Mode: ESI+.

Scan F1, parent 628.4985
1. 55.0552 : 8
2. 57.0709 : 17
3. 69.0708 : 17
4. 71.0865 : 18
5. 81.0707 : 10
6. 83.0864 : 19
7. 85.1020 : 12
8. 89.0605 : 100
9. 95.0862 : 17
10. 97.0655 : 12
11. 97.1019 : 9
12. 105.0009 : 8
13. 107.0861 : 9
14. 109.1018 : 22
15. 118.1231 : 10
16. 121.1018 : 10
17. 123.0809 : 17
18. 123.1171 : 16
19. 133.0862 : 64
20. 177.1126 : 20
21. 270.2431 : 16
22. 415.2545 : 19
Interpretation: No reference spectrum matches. No confident formula. Fragments with one fitting formula: 123.1171 C9H15+, 118.1231 C6H16NO+, 109.1018 C8H13+, 107.0861 C8H11+, 97.1019 C7H13+, 97.0655 C6H9O+, 95.0862 C7H11+, 89.0605 C4H9O2+, 85.1020 C6H13+, 81.0707 C6H9+. Commonly read as 89.0605 (polyethylene glycol unit), though other structures fit. Retention 728 s.

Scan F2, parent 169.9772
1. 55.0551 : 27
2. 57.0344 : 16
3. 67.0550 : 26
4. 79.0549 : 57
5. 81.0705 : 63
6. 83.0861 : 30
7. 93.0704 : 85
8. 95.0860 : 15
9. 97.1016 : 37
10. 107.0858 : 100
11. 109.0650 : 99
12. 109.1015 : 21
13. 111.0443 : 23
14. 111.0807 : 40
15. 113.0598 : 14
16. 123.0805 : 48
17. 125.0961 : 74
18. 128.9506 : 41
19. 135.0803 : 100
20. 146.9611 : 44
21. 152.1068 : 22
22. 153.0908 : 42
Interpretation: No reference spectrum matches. No confident formula. Retention 767 s.

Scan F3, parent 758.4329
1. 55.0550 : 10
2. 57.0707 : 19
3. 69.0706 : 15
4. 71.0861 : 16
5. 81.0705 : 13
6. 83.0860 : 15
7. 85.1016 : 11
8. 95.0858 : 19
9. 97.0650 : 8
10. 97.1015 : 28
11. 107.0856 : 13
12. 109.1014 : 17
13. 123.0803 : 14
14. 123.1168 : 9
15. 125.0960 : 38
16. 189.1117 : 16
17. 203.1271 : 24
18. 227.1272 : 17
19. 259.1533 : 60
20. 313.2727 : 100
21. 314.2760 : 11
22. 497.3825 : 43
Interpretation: C35H68NO14S+; most likely C35H64O14S as [M+NH4]+. No structure assigned. Estimated probability 0.93. Retention 788 s.
Peak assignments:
55.0550 C4H7+
57.0707 C4H9+
69.0706 C5H9+
71.0861 C5H11+
81.0705 C6H9+
83.0860 C6H11+
85.1016 C6H13+
95.0858 C7H11+
97.0650 C6H9O+
97.1015 C7H13+
107.0856 C8H11+
109.1014 C8H13+
123.1168 C9H15+
125.0960 C8H13O+
259.1533 C17H23S+
497.3825 C33H53OS+

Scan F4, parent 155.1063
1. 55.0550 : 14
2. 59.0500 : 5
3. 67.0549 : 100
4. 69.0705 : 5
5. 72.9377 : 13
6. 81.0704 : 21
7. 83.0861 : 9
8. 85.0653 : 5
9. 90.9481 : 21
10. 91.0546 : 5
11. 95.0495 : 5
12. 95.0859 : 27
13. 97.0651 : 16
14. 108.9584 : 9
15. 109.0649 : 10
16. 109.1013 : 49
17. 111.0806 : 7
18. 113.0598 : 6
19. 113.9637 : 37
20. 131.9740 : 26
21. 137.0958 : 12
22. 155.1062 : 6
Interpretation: C9H15O2+; most likely C9H14O2 as [M+H]+. No structure assigned. Estimated probability 0.90. Retention 789 s.
Peak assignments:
55.0550 C4H7+
59.0500 C3H7O+ (C6H8O lost)
67.0549 C5H7+ (C4H8O2 lost)
69.0705 C5H9+ (C4H6O2 lost)
81.0704 C6H9+ (C3H6O2 lost)
83.0861 C6H11+ (C3H4O2 lost)
85.0653 C5H9O+ (C4H6O lost)
91.0546 C7H7+ (C2H8O2 lost)
95.0495 C6H7O+ (C3H8O lost)
95.0859 C7H11+ (C2H4O2 lost)
97.0651 C6H9O+ (C3H6O lost)
109.0649 C7H9O+ (C2H6O lost)
109.1013 C8H13+ (CH2O2 lost)
111.0806 C7H11O+ (C2H4O lost)
113.0598 C6H9O2+ (C3H6 lost)
137.0958 C9H13O+ (H2O lost)
155.1062 C9H15O2+ (precursor)

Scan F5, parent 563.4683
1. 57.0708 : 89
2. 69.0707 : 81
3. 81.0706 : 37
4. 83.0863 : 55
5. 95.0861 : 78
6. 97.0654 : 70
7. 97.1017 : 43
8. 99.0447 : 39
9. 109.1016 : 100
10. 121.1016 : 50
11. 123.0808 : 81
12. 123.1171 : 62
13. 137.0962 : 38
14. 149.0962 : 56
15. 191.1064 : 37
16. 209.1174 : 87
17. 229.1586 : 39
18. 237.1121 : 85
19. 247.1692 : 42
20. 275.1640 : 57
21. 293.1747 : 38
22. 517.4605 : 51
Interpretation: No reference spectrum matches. No confident formula. Fragments with one fitting formula: 149.0962 C10H13O+, 137.0962 C9H13O+, 123.1171 C9H15+, 109.1016 C8H13+, 99.0447 C5H7O2+, 97.1017 C7H13+, 97.0654 C6H9O+, 95.0861 C7H11+, 83.0863 C6H11+, 81.0706 C6H9+. Retention 797 s.

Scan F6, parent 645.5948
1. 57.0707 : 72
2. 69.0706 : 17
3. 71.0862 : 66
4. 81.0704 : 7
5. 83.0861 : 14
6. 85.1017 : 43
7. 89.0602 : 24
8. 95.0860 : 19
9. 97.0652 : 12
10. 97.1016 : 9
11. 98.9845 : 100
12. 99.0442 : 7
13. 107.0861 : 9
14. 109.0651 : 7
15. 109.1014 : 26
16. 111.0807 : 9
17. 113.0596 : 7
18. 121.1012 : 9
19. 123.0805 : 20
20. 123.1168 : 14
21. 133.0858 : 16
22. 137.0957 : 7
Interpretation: Best ion formula, uncertain: C39H82O4P+. Estimated probability 0.57. Retention 857 s.
Candidates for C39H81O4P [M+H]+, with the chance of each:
tritridecyl phosphate, CCCCCCCCCCCCCOP(=O)(OCCCCCCCCCCCCC)OCCCCCCCCCCCCC, p=45%
other, p=55%
Peak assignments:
57.0707 C4H9+
69.0706 C5H9+
71.0862 C5H11+
81.0704 C6H9+
83.0861 C6H11+
85.1017 C6H13+
95.0860 C7H11+
97.0652 C6H9O+
97.1016 C7H13+
98.9845 H4O4P+
107.0861 C8H11+
109.0651 C7H9O+
109.1014 C8H13+
111.0807 C7H11O+
123.1168 C9H15+
137.0957 C9H13O+

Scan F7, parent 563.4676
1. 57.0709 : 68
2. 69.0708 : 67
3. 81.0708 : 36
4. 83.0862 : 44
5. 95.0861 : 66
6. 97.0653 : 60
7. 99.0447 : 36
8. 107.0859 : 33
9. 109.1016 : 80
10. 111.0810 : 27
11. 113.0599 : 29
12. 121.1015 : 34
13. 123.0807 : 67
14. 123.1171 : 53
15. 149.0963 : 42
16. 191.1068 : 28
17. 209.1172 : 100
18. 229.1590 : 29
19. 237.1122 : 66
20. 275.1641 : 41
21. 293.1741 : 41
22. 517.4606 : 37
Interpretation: Best ion formula, uncertain: C35H63O5+. Another ion of the same compound would help confirm this. Estimated probability 0.73. Retention 862 s.
Peak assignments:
57.0709 C4H9+
69.0708 C5H9+
81.0708 C6H9+
83.0862 C6H11+
95.0861 C7H11+
97.0653 C6H9O+
99.0447 C5H7O2+
107.0859 C8H11+
109.1016 C8H13+
111.0810 C7H11O+
113.0599 C6H9O2+
123.1171 C9H15+
149.0963 C10H13O+
191.1068 C12H15O2+
209.1172 C12H17O3+
229.1590 C16H21O+
237.1122 C13H17O4+
275.1641 C17H23O3+

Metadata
Source given for the study: environmental samples
Study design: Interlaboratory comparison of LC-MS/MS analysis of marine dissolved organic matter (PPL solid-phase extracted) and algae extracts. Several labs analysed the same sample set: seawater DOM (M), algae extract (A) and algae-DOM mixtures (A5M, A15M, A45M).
Run details: material: marine dissolved organic matter, PPL extract; method: laboratory 12; extract: PPL solid-phase extraction
Dataset: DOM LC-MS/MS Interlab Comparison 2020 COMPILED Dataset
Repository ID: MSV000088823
